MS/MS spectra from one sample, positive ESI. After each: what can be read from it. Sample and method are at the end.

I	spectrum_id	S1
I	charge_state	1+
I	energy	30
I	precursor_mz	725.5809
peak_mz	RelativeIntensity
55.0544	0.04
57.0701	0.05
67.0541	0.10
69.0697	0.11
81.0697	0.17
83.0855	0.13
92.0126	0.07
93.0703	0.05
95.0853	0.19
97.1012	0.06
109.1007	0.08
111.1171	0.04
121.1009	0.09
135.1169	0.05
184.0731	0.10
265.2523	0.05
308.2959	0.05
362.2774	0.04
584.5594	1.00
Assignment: Tentative formulas, best first: C45H77N2O5+ 0.14. Mass differences fit C2H8NO4P to 584.5594. Low-mass fragments fit 135.1169 C10H15+, 121.1009 C9H13+, 109.1007 C8H13+, 97.1012 C7H13+, 95.0853 C7H11+, 93.0703 C7H9+, 83.0855 C6H11+, 81.0697 C6H9+, 69.0697 C5H9+, 67.0541 C5H7+, 57.0701 C4H9+. Eluted at 20.1 min.

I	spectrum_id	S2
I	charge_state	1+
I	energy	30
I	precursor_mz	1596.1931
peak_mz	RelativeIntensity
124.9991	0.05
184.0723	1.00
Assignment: Tentative composition C90H169N2O16P2+. Eluted at 20.1 min.
Annotated peaks: m/z 124.9991 C2H6O4P+; m/z 184.0723 C5H15NO4P+

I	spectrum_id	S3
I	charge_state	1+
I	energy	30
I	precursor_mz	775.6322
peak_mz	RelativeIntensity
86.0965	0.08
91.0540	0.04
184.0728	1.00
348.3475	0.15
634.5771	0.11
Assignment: Likely the lipid SM 38:1;O3 (C43H88N2O7P, [M]+). Estimated probability 0.80. Eluted at 20.1 min.
Annotated peaks: m/z 86.0965 C5H12N+; m/z 91.0540 C7H7+; m/z 184.0728 C5H15NO4P+; m/z 634.5771 C40H76NO4+

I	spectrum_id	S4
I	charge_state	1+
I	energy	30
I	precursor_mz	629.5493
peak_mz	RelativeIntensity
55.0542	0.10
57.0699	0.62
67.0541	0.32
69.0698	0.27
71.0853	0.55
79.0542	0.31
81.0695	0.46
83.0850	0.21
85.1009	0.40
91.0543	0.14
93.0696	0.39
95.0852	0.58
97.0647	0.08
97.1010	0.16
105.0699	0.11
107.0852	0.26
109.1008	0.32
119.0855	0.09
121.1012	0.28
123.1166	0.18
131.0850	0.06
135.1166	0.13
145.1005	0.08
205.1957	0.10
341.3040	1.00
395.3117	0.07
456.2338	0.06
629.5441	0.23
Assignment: Tentative composition C41H73O4+. Estimated probability 0.74. Eluted at 20.1 min.
Annotated peaks: m/z 55.0542 C4H7+; m/z 57.0699 C4H9+; m/z 67.0541 C5H7+; m/z 69.0698 C5H9+; m/z 71.0853 C5H11+; m/z 79.0542 C6H7+; m/z 81.0695 C6H9+; m/z 83.0850 C6H11+; m/z 85.1009 C6H13+; m/z 91.0543 C7H7+; m/z 93.0696 C7H9+; m/z 95.0852 C7H11+; m/z 97.0647 C6H9O+; m/z 97.1010 C7H13+; m/z 105.0699 C8H9+; m/z 107.0852 C8H11+; m/z 109.1008 C8H13+; m/z 119.0855 C9H11+; m/z 121.1012 C9H13+; m/z 123.1166 C9H15+; m/z 131.0850 C10H11+; m/z 135.1166 C10H15+; m/z 145.1005 C11H13+; m/z 341.3040 C21H41O3+; m/z 629.5441 precursor

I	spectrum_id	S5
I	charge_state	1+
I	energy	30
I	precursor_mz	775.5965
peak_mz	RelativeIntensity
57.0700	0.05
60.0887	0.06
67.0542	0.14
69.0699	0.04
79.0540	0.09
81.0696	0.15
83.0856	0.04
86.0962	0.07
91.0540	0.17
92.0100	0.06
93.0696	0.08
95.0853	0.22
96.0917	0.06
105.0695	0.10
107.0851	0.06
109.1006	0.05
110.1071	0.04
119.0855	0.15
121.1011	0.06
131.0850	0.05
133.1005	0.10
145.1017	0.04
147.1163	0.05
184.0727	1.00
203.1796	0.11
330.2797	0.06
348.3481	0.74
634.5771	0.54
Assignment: Mass differences fit C2H8NO4P to 634.5771. Low-mass fragments fit 133.1005 C10H13+, 121.1011 C9H13+, 119.0855 C9H11+, 109.1006 C8H13+, 107.0851 C8H11+, 105.0695 C8H9+, 95.0853 C7H11+, 93.0696 C7H9+, 91.0540 C7H7+, 86.0962 C5H12N+, 81.0696 C6H9+, 79.0540 C6H7+, 67.0542 C5H7+, 57.0700 C4H9+. Eluted at 20.1 min.

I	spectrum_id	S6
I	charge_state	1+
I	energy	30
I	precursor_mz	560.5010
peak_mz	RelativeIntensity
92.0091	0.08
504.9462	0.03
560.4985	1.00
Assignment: The ion is C34H67NNaO3+. This ion alone may not settle the call. Eluted at 20.2 min.

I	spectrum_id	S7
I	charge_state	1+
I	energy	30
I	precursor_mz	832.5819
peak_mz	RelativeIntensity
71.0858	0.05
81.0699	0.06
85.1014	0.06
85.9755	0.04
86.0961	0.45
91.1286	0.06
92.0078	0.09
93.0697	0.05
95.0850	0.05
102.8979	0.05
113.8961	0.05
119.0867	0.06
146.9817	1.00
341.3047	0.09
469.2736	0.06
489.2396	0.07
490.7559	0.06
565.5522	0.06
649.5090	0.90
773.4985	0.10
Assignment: Ion C46H84NNaO8P+, likely [M+Na]+ of C46H84NO8P; structure open. Class: Glycerophospholipids. Estimated probability 0.81. Eluted at 20.2 min.
Annotated peaks: m/z 71.0858 C5H11+; m/z 81.0699 C6H9+; m/z 85.1014 C6H13+; m/z 86.0961 C5H12N+; m/z 93.0697 C7H9+; m/z 95.0850 C7H11+; m/z 146.9817 C2H5NaO4P+; m/z 341.3047 C21H41O3+; m/z 565.5522 C37H73O3+

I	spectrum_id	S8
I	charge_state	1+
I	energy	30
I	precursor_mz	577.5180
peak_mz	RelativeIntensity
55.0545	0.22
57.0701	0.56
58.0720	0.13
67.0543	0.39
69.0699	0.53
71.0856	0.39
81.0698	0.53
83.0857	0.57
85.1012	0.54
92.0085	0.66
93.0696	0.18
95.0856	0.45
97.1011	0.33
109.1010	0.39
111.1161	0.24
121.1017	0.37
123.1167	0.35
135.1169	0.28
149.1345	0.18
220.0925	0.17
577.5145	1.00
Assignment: The ion is C37H69O4+. Class: Glycerolipids. Estimated probability 1.00. Eluted at 20.3 min.
Annotated peaks: m/z 55.0545 C4H7+; m/z 57.0701 C4H9+; m/z 67.0543 C5H7+; m/z 69.0699 C5H9+; m/z 71.0856 C5H11+; m/z 81.0698 C6H9+; m/z 83.0857 C6H11+; m/z 85.1012 C6H13+; m/z 93.0696 C7H9+; m/z 95.0856 C7H11+; m/z 97.1011 C7H13+; m/z 109.1010 C8H13+; m/z 111.1161 C8H15+; m/z 121.1017 C9H13+; m/z 123.1167 C9H15+; m/z 135.1169 C10H15+; m/z 577.5145 precursor

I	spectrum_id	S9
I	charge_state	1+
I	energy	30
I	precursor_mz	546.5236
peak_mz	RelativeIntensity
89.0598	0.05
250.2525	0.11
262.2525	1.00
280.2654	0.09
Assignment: A weak lead: Cer 36:2;O2, C36H69NO3, [M+H-H2O]+. Estimated probability 0.62. Eluted at 20.3 min.
Annotated peaks: m/z 250.2525 C17H32N+; m/z 262.2525 C18H32N+

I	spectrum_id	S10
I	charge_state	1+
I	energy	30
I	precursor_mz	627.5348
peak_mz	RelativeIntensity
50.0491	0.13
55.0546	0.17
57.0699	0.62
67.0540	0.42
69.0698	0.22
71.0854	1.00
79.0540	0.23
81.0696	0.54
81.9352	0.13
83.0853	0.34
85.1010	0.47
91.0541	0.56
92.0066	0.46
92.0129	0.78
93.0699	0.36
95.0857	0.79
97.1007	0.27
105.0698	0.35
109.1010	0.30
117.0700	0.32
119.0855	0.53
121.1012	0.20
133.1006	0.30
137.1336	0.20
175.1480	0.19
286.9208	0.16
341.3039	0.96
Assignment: Tentative composition C41H71O4+. Estimated probability 0.59. Eluted at 20.3 min.
Annotated peaks: m/z 55.0546 C4H7+; m/z 57.0699 C4H9+; m/z 67.0540 C5H7+; m/z 69.0698 C5H9+; m/z 71.0854 C5H11+; m/z 79.0540 C6H7+; m/z 81.0696 C6H9+; m/z 83.0853 C6H11+; m/z 85.1010 C6H13+; m/z 91.0541 C7H7+; m/z 93.0699 C7H9+; m/z 95.0857 C7H11+; m/z 97.1007 C7H13+; m/z 105.0698 C8H9+; m/z 109.1010 C8H13+; m/z 117.0700 C9H9+; m/z 119.0855 C9H11+; m/z 121.1012 C9H13+; m/z 133.1006 C10H13+; m/z 175.1480 C13H19+; m/z 341.3039 C21H41O3+

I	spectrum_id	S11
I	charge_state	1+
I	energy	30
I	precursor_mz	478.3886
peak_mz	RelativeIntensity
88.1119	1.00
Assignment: Tentative composition C29H52NO4+. Estimated probability 0.81. Eluted at 20.3 min.
Annotated peaks: m/z 88.1119 C5H14N+

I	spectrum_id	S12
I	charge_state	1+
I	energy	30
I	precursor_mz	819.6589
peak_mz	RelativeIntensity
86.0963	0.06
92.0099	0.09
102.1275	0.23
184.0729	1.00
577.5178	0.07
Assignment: Tentative composition C45H92N2O8P+. A better scan would help confirm this. Estimated probability 0.72. Eluted at 20.3 min.
Annotated peaks: m/z 86.0963 C5H12N+; m/z 102.1275 C6H16N+; m/z 184.0729 C5H15NO4P+; m/z 577.5178 C37H69O4+

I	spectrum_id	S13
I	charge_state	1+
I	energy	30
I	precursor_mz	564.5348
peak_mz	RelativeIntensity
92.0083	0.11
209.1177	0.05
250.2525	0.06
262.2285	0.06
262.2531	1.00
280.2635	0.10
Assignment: A weak lead: Cer 36:2;O2, C36H69NO3, [M+H]+. Estimated probability 0.63. Eluted at 20.3 min.
Annotated peaks: m/z 209.1177 C12H17O3+; m/z 250.2525 C17H32N+; m/z 262.2531 C18H32N+; m/z 280.2635 C18H34NO+

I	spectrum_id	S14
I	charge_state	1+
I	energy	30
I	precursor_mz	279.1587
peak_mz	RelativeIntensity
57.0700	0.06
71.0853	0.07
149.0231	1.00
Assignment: Tentatively MEHP, CCCCC(CC)COC(=O)c1ccccc1C(=O)O (C16H22O4, [M+H]+). Class: Benzene and substituted derivatives. Estimated probability 0.66. Eluted at 20.3 min.
Possible structures for C16H22O4 [M+H]+ (probability): MEHP, CCCCC(CC)COC(=O)c1ccccc1C(=O)O: 0.66; Octyl hydrogen phthalate, CCCCCCCCOC(=O)c1ccccc1C(=O)O: 0.04; other: 0.30
Annotated peaks: m/z 57.0700 C4H9+; m/z 71.0853 C5H11+; m/z 149.0231 C8H5O3+

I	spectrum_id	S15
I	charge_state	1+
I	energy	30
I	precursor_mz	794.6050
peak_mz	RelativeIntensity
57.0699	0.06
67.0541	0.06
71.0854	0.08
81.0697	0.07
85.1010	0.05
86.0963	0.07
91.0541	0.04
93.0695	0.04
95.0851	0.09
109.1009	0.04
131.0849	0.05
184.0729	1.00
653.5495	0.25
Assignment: Ion C46H85NO7P+, likely [M+H]+ of C46H84NO7P; structure open. Class: Glycerophospholipids. Estimated probability 0.81. The spectrum may be mixed. Eluted at 20.3 min.
Annotated peaks: m/z 57.0699 C4H9+; m/z 67.0541 C5H7+; m/z 71.0854 C5H11+; m/z 81.0697 C6H9+; m/z 85.1010 C6H13+; m/z 86.0963 C5H12N+; m/z 91.0541 C7H7+; m/z 93.0695 C7H9+; m/z 95.0851 C7H11+; m/z 109.1009 C8H13+; m/z 131.0849 C10H11+; m/z 184.0729 C5H15NO4P+; m/z 653.5495 C43H73O4+

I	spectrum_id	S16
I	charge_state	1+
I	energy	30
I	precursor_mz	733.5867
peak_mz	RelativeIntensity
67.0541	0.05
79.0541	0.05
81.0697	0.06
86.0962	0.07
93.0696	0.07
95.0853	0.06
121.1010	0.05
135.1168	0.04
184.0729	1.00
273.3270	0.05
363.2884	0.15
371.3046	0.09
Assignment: Tentative formulas, best first: C40H82N2O7P+ 0.19. Low-mass fragments fit 95.0853 C7H11+, 93.0696 C7H9+, 86.0962 C5H12N+, 81.0697 C6H9+, 67.0541 C5H7+. Eluted at 20.4 min.

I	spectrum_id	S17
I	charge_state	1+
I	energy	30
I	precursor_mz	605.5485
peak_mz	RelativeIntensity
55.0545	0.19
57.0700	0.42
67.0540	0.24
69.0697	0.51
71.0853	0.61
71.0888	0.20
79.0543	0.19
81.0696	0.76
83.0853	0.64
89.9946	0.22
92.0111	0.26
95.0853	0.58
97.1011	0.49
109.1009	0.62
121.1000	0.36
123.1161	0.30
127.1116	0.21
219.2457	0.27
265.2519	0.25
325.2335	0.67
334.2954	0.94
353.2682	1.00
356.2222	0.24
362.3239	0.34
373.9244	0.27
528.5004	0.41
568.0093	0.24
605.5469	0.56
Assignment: Tentative composition C39H73O4+. A better scan would help confirm this. Estimated probability 0.80. Eluted at 20.4 min.
Annotated peaks: m/z 55.0545 C4H7+; m/z 57.0700 C4H9+; m/z 67.0540 C5H7+; m/z 69.0697 C5H9+; m/z 71.0853 C5H11+; m/z 79.0543 C6H7+; m/z 81.0696 C6H9+; m/z 83.0853 C6H11+; m/z 95.0853 C7H11+; m/z 97.1011 C7H13+; m/z 109.1009 C8H13+; m/z 121.1000 C9H13+; m/z 123.1161 C9H15+; m/z 127.1116 C8H15O+; m/z 265.2519 C18H33O+; m/z 353.2682 C21H37O4+; m/z 605.5469 precursor

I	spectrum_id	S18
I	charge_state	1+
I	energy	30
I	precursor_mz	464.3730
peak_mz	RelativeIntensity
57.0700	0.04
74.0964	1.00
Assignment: Tentative composition C28H50NO4+. Estimated probability 0.78. Eluted at 20.4 min.
Annotated peaks: m/z 57.0700 C4H9+; m/z 74.0964 C4H12N+

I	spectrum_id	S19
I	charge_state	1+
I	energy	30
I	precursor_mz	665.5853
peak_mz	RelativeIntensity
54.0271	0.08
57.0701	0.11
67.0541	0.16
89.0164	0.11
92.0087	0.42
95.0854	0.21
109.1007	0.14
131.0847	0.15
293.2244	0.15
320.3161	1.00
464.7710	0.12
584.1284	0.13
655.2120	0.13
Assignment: Tentative composition C45H77O3+. Much of the strong signal is not assigned to this ion. Eluted at 20.4 min.

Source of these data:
Organism: Mus musculus
Instrument: Thermo Q Exactive Orbitrap
Time: 96 h
Strain: 3T3-L1
Dose: 100 uM
Genotype: Bckdha knockout
Treatment: iso-FA 16:0[D7] tracer
Material: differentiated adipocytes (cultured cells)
Cobalamin: 500 nM
Dataset: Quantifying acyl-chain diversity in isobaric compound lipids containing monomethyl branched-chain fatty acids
